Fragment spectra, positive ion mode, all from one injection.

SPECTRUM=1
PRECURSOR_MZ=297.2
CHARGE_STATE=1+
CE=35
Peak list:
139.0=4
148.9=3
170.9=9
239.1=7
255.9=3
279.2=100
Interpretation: Ion formula probably C18H33O3+. A better scan would help confirm this. RT = 76.7 min

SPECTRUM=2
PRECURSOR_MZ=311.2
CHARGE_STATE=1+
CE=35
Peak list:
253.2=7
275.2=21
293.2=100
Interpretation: Ion formula probably C18H31O4+. The call may need more than this one scan. Confidence 0.82. RT = 80.0 min

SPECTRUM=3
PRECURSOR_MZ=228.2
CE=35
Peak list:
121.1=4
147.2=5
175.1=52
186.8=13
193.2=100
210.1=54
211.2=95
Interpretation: Ion formula probably C13H26NO2+. A better scan would help confirm this. RT = 70.6 min

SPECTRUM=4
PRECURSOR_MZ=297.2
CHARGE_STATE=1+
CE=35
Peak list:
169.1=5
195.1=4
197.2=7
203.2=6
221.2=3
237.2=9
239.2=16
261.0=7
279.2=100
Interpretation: Ion formula probably C18H33O3+. A better scan would help confirm this. RT = 90.8 min

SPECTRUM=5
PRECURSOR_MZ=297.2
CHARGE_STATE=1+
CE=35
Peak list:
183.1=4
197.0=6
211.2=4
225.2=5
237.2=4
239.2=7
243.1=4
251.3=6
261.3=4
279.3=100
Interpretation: Ion formula probably C18H33O3+. A better scan would help confirm this. RT = 87.9 min

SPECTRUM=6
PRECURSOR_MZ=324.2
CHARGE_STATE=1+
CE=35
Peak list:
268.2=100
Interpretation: Ion formula probably C20H26N3O+. A better scan would help confirm this. Confidence 0.75. RT = 75.1 min

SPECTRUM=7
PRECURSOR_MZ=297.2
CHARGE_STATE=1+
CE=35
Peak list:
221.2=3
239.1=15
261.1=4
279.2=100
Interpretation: Ion formula probably C18H33O3+. A better scan would help confirm this. RT = 79.4 min

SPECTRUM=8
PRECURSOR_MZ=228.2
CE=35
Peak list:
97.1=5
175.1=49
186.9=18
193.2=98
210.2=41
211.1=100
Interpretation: Ion formula probably C13H26NO2+. A better scan would help confirm this. RT = 70.2 min

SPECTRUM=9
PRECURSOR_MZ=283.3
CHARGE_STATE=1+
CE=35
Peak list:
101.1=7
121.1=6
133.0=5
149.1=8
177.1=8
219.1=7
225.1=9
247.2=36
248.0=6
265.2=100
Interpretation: Ion formula probably C18H35O2+. A better scan would help confirm this. RT = 82.6 min

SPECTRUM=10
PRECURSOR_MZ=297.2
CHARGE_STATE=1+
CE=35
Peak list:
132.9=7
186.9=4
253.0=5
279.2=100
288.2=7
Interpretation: Ion formula probably C18H33O3+. A better scan would help confirm this. RT = 81.5 min

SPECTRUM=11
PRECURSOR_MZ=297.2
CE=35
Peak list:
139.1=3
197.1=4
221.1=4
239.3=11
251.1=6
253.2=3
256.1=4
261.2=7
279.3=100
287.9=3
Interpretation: Ion formula probably C18H33O3+. A better scan would help confirm this. RT = 79.0 min

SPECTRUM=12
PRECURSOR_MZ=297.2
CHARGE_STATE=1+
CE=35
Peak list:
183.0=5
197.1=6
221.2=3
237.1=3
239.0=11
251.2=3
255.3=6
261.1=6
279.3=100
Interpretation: Ion formula probably C18H33O3+. A better scan would help confirm this. RT = 84.5 min

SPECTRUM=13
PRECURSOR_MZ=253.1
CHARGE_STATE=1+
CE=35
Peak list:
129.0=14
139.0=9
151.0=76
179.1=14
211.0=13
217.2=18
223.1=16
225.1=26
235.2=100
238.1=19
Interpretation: Ion formula probably C16H13O3+. A better scan would help confirm this. RT = 77.2 min

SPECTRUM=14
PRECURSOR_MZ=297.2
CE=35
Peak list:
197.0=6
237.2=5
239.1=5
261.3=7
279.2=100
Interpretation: Ion formula probably C18H33O3+. A better scan would help confirm this. RT = 71.5 min

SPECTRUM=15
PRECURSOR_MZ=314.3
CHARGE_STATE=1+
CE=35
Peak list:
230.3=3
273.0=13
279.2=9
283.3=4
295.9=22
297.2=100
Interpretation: Ion formula probably C18H36NO3+. Another ion of the same compound would help confirm this. Confidence 0.85. RT = 87.2 min

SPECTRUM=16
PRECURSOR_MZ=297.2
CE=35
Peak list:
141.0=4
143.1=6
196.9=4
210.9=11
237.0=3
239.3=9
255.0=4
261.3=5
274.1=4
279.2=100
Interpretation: Ion formula probably C18H33O3+. A better scan would help confirm this. RT = 75.1 min

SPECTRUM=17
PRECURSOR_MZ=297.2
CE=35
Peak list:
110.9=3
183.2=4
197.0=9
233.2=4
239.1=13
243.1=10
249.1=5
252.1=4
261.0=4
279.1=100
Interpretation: Ion formula probably C18H33O3+. A better scan would help confirm this. RT = 76.3 min

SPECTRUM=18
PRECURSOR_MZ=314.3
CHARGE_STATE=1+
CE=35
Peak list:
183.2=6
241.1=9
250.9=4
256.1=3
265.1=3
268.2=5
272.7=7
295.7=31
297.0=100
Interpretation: Ion formula probably C18H36NO3+. Another ion of the same compound would help confirm this. RT = 87.6 min

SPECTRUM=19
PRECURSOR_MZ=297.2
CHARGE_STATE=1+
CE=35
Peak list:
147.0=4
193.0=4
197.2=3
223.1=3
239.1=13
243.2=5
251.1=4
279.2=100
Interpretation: The ion is C18H33O3+. A better scan would help confirm this. RT = 83.2 min

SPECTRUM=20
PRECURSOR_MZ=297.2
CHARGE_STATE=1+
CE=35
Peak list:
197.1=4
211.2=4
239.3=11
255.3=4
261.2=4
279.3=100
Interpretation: Ion formula probably C18H33O3+. A better scan would help confirm this. RT = 84.9 min

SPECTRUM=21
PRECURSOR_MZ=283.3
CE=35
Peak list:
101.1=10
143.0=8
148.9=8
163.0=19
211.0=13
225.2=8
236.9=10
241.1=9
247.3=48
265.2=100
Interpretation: Ion formula probably C18H35O2+. A better scan would help confirm this. RT = 85.2 min

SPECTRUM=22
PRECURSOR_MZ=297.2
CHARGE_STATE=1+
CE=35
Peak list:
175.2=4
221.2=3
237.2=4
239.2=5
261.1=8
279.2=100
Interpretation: Ion formula probably C18H33O3+. A better scan would help confirm this. Confidence 0.70. RT = 82.3 min

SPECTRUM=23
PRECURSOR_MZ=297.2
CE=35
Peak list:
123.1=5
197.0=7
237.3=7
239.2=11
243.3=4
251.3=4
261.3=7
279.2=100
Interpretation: Ion formula probably C18H33O3+. A better scan would help confirm this. RT = 74.6 min

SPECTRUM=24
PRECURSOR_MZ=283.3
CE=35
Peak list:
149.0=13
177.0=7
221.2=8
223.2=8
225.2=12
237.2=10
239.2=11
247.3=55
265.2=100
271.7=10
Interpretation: Ion formula probably C18H35O2+. A better scan would help confirm this. RT = 84.6 min

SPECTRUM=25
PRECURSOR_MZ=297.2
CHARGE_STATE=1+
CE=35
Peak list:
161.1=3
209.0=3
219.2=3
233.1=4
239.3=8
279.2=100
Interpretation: Ion formula probably C18H33O3+. A better scan would help confirm this. Confidence 0.70. RT = 83.6 min

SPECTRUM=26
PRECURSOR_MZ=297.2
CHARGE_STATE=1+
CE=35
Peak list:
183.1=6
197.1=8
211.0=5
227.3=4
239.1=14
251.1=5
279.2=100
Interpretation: Ion formula probably C18H33O3+. A better scan would help confirm this. Confidence 0.88. RT = 87.4 min

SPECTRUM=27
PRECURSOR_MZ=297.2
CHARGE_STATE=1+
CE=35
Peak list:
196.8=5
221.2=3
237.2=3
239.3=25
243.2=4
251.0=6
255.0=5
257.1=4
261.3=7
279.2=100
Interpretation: The ion is C18H33O3+. A better scan would help confirm this. RT = 90.4 min

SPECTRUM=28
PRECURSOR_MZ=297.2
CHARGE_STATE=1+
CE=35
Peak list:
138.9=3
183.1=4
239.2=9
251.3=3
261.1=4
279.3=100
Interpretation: Ion formula probably C18H33O3+. A better scan would help confirm this. RT = 80.6 min

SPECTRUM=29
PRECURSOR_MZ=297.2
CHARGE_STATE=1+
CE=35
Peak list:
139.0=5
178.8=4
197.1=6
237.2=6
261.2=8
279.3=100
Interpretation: Ion formula probably C18H33O3+. Another ion of the same compound would help confirm this. RT = 78.2 min

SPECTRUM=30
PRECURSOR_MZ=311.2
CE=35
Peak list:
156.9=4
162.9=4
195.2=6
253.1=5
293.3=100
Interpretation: The ion is C18H31O4+. A better scan would help confirm this. RT = 75.4 min

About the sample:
Acquired on: LTQ-FT (Thermo Fisher Scientific)
This injection: blank injection
Dataset: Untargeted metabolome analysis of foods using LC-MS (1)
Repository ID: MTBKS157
